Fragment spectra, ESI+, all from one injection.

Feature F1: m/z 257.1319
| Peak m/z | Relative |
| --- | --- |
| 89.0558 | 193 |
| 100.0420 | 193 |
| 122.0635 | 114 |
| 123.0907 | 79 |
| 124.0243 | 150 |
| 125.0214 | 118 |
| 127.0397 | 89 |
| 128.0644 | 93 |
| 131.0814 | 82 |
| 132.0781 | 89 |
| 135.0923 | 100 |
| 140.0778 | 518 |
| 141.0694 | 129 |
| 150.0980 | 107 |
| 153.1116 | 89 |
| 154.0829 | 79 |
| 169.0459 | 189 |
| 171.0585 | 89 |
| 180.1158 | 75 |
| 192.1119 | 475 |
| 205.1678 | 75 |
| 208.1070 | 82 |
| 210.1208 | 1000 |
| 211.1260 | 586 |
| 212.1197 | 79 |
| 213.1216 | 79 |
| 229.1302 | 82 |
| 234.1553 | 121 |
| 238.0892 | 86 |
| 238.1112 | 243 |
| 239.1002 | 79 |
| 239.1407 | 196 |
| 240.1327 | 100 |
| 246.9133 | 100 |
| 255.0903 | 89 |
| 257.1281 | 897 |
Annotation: Neutral losses: CH2O2 to 211.1260. Fragments with one fitting formula: 123.0907 C7H11N2+. Formula: undetermined. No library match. Elutes at 2.1 min.

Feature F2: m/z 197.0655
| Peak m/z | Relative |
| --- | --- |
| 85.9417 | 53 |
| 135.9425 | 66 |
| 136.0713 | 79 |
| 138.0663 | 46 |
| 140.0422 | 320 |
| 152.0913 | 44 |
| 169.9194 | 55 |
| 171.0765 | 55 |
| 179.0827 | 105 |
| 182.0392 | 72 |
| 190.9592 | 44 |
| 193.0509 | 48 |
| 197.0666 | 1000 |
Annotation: Best ion formula, uncertain: C7H9N4O3+. Elutes at 1.9 min.

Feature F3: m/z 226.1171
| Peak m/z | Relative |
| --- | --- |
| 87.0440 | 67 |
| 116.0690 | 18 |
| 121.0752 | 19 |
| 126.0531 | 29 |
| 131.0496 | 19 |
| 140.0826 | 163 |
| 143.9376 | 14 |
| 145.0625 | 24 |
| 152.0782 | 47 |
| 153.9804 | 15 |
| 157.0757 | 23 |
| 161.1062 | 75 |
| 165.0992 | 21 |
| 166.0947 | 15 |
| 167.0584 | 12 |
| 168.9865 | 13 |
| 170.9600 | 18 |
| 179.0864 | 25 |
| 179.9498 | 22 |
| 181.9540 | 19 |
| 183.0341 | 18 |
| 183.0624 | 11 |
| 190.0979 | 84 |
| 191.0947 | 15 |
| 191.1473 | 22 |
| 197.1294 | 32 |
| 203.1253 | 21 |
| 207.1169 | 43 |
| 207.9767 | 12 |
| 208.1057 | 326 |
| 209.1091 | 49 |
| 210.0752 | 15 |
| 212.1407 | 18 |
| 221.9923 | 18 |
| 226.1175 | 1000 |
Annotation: Ion C10H16N3O3+, likely [M+H]+ of C10H15N3O3; structure open. Elutes at 2.2 min.
Annotated peaks: 87.0440 C4H7O2+; 116.0690 C5H10NO2+; 121.0752 C7H9N2+; 126.0531 C6H8NO2+; 208.1057 C10H14N3O2+ (loss of H2O); 226.1175 C10H16N3O3+ precursor

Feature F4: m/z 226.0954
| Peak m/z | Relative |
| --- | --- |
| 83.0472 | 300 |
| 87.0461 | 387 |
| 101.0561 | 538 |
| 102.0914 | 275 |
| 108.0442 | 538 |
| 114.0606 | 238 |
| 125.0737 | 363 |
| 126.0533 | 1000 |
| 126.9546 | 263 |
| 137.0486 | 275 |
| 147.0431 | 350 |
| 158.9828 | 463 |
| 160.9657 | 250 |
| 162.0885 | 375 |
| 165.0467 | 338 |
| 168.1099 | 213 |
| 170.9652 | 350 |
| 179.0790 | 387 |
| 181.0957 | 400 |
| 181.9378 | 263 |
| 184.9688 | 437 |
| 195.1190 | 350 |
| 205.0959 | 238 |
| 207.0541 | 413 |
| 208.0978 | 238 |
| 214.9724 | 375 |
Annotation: Fragments with one fitting formula: 108.0442 C6H6NO+, 102.0914 C5H12NO+. Formula: undetermined. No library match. Elutes at 0.6 min.

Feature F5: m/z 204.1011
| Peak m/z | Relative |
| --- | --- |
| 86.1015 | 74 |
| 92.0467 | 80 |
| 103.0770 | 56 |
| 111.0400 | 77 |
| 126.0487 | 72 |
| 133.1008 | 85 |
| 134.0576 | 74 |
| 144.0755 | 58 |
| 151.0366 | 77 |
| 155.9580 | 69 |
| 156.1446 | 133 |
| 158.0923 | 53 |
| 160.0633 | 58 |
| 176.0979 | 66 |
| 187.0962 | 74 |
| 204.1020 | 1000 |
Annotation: Best ion formula, uncertain: C12H14NO2+. Elutes at 0.8 min.

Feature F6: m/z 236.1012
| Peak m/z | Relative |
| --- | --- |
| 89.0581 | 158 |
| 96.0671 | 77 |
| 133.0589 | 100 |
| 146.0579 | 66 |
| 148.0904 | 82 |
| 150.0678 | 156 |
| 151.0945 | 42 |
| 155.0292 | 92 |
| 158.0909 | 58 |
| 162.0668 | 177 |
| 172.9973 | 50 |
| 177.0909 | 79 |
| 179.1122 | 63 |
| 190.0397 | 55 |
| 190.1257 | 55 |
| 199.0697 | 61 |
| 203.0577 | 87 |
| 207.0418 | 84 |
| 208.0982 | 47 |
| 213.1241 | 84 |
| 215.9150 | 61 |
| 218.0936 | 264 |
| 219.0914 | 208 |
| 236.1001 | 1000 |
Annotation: Fragments with one fitting formula: 158.0909 C6H12N3O2+, 89.0581 C4H9O2+. Possible markers: 89.0581 (polyethylene glycol unit). Formula: undetermined. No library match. Elutes at 2.1 min.

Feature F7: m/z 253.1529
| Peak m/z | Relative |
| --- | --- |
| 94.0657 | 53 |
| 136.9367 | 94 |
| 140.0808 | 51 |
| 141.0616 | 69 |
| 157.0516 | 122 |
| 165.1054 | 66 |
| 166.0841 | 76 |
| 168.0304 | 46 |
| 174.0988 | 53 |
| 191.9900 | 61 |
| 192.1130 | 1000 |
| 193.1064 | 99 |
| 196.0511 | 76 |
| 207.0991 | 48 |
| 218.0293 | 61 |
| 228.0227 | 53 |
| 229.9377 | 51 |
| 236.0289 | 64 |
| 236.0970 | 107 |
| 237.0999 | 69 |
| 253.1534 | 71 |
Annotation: Ranked ion formulas (unconfirmed): C13H21N2O3+ 0.10. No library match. Elutes at 1.4 min.

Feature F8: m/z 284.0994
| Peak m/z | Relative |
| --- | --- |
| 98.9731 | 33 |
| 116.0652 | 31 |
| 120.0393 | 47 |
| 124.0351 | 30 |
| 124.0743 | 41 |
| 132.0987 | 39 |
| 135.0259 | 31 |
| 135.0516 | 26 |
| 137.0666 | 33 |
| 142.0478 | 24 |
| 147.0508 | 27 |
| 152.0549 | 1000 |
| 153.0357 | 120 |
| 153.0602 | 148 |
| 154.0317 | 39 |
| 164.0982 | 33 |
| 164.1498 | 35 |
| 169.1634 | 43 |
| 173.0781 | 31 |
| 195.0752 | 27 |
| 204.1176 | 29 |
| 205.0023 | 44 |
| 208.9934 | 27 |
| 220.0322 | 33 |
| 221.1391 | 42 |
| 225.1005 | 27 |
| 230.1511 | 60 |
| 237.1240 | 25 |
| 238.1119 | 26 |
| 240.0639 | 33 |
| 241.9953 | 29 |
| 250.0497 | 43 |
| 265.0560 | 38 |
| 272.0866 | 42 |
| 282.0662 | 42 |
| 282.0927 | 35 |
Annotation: Best ion formula, uncertain: C10H14N5O5+. Elutes at 0.6 min.
Annotated peaks: 124.0743 C7H10NO+

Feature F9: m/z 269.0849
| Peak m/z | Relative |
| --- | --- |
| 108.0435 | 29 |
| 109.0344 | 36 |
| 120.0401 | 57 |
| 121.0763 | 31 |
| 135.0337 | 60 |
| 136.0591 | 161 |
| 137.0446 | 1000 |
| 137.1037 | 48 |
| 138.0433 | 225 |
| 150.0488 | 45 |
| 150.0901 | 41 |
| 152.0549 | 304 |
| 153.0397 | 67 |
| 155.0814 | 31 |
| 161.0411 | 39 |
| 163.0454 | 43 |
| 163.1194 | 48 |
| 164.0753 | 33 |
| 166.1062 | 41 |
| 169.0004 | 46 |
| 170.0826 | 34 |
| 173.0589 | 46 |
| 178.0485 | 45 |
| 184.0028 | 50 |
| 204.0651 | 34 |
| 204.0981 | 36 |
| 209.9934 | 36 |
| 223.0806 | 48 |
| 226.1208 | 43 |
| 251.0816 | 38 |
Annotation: Tentatively Inosine, O=c1nc[nH]c2c1ncn2C1OC(CO)C(O)C1O or a related isomer (C10H12N4O5, [M+H]+). Elutes at 0.6 min.
Annotated peaks: 136.0591 C4H10NO4+; 137.0446 C5H5N4O+; 150.0488 C3H8N3O4+; 150.0901 C9H12NO+; 152.0549 C4H10NO5+; 153.0397 C5H5N4O2+; 178.0485 C9H8NO3+ (loss of CH5N3O2); 223.0806 C9H11N4O3+ (loss of CH2O2)
Structure candidates for C10H12N4O5 [M+H]+, most likely first: Inosine, O=c1nc[nH]c2c1ncn2C1OC(CO)C(O)C1O, p=0.36; Allopurinol riboside, OCC1OC(n2ncc3c(O)ncnc32)C(O)C1O, p=0.23; not listed, p=0.41

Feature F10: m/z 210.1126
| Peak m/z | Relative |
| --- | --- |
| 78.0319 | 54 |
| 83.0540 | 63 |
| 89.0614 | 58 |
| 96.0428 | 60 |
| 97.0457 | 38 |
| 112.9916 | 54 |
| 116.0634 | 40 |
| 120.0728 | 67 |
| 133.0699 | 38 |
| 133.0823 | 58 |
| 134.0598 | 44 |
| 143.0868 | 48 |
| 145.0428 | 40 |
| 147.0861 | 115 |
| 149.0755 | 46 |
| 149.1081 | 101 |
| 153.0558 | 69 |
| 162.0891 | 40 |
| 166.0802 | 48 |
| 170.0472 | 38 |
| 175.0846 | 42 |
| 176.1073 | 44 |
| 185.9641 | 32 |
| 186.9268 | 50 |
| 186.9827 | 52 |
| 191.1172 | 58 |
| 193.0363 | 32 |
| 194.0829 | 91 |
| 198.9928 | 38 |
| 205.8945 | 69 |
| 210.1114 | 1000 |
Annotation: Ion formula C11H16NO3+; adduct and structure open. This scan alone may not settle the call. Elutes at 2.3 min.

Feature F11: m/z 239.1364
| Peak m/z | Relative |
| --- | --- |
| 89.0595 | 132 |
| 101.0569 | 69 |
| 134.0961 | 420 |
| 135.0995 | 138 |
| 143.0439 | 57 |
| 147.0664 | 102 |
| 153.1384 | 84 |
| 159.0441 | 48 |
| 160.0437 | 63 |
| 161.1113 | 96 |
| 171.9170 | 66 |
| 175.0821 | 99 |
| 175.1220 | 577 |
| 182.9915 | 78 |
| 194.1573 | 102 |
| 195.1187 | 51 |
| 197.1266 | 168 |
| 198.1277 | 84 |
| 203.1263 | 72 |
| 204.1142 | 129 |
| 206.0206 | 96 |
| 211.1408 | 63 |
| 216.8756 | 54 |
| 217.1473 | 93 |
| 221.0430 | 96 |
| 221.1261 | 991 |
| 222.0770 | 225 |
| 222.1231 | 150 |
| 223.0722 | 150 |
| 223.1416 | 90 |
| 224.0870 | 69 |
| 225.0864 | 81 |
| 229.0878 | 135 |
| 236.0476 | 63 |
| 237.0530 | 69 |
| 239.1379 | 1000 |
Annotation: Best ion formula, uncertain: C12H19N2O3+. This scan alone may not settle the call. Elutes at 2.6 min.
Annotated peaks: 134.0961 C9H12N+; 143.0439 C5H7N2O3+ (loss of C7H12); 147.0664 C9H9NO+•; 153.1384 C9H17N2+ (loss of C3H2O3); 175.1220 C11H15N2+ (loss of CH2O2 + H2O); 197.1266 C10H17N2O2+ (loss of C2H2O); 221.1261 C12H17N2O2+ (loss of H2O); 239.1379 C12H19N2O3+ precursor

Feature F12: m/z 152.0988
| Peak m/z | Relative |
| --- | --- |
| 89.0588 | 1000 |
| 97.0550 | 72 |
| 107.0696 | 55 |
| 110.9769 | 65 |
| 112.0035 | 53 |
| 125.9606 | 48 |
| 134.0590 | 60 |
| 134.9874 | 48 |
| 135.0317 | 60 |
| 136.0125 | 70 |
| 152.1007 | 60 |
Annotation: Formula: undetermined. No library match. Elutes at 0.6 min.

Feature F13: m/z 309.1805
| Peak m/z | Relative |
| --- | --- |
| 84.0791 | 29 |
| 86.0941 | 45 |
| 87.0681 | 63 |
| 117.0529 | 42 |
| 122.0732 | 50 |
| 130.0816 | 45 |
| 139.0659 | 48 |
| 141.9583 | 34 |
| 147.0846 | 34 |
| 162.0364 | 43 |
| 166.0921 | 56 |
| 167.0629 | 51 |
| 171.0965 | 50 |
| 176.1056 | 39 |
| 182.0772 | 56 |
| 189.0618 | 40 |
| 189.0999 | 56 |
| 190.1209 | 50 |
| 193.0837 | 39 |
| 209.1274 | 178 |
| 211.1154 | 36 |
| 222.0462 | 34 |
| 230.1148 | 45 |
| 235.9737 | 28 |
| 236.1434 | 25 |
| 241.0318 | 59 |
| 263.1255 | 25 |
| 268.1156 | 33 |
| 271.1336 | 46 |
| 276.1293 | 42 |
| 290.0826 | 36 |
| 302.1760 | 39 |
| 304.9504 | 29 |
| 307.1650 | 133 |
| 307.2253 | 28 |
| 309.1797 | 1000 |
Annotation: Best ion formula, uncertain: C16H25N2O4+. This scan alone may not settle the call. Elutes at 2.6 min.

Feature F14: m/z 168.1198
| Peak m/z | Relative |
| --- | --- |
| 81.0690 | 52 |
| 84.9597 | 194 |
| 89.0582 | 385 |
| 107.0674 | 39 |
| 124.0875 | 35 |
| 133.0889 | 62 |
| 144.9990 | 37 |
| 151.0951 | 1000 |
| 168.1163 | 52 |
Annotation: Formula: undetermined. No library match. Elutes at 0.6 min.

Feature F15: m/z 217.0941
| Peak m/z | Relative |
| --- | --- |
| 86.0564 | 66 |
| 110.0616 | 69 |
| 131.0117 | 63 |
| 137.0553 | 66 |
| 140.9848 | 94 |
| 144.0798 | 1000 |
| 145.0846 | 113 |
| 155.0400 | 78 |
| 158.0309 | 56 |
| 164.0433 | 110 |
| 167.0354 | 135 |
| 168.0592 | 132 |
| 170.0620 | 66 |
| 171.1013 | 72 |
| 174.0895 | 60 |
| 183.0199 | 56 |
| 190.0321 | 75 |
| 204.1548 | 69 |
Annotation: Fragments with one fitting formula: 171.1013 C9H15O3+. Formula: undetermined. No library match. Elutes at 2.3 min.

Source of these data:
Sample origin: Homo sapiens
MS platform: maXis
Preparation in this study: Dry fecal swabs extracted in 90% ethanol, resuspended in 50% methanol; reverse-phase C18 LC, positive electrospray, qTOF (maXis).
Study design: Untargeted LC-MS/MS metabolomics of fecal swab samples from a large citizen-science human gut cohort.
Material: feces
Extract: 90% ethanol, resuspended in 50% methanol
Clinical group: unhealthy (not otherwise specified)
Data set: AmericanGut3K dataset
Keywords: Fecal
